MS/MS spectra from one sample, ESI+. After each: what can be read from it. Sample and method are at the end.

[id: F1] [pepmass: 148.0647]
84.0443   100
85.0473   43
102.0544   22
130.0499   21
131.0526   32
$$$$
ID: Formula: undetermined. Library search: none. Eluted at 45 s.

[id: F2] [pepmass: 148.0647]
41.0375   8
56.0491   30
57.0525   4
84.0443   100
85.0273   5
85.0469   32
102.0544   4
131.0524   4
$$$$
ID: Small ions: 56.0491 C3H6N+. Formula: undetermined. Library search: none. Eluted at 42 s.

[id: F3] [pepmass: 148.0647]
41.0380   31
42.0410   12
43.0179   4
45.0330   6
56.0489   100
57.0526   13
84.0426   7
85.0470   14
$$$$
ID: Small ions: 56.0489 C3H6N+, 41.0380 C3H5+. Formula: undetermined. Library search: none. Eluted at 42 s.

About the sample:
Source: Thapsia garganica
Preparation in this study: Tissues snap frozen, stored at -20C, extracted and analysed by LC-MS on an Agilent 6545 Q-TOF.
Project: Thapsia Chemical Defense
MassIVE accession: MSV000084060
